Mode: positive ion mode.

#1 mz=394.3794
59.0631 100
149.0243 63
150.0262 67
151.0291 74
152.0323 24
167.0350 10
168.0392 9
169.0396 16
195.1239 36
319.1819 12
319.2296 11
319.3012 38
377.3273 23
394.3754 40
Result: Unassigned. It comes off at 3.8 min.

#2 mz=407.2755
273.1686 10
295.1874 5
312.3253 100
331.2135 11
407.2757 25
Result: Best ion formula, uncertain: C24H39O5+. This scan alone may not settle the call. Some main peaks are unassigned, so the spectrum may be mixed. It comes off at 3.9 min.

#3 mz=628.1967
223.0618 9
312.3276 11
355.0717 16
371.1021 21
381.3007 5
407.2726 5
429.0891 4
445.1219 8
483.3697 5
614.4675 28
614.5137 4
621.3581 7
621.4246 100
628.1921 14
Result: Likely siloxane background ion. This scan alone may not settle the call. It comes off at 3.9 min.

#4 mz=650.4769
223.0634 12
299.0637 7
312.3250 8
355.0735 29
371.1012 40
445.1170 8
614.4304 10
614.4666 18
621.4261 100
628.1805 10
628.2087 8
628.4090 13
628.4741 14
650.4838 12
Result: Likely siloxane background ion. This scan alone may not settle the call. It comes off at 3.9 min.

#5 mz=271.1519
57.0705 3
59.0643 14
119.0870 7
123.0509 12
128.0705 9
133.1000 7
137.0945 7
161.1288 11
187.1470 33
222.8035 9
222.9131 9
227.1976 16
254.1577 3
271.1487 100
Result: Fragments with one fitting formula: 119.0870 C9H11+, 57.0705 C4H9+. It comes off at 3.9 min.

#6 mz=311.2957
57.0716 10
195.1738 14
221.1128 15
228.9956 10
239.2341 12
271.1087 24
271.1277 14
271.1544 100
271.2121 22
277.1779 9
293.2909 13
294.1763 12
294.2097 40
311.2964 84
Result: Best ion formula, uncertain: C20H39O2+. This scan alone may not settle the call. Some main peaks are unassigned, so the spectrum may be mixed. It comes off at 3.9 min.

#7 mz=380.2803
102.1291 100 C6H16N+
149.0228 4 C8H5O3+
163.0759 38 C10H11O2+
195.1249 8
251.0477 11
271.1533 7
301.1447 11
311.2977 16
343.1550 10
360.2000 5
360.3233 79
380.2758 16
Result: Best ion formula, uncertain: C22H38NO4+. It comes off at 3.9 min.

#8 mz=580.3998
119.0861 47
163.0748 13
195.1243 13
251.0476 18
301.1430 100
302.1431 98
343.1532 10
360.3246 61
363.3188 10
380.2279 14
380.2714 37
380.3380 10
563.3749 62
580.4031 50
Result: Precursor loses NH3 to 563.3749. Fragments with one fitting formula: 119.0861 C9H11+. It comes off at 3.9 min.

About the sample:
Organism: Mus musculus
Sex: male
Method: QTOF positive mode
Material: retinal tissue
Time: 1 year old
Project: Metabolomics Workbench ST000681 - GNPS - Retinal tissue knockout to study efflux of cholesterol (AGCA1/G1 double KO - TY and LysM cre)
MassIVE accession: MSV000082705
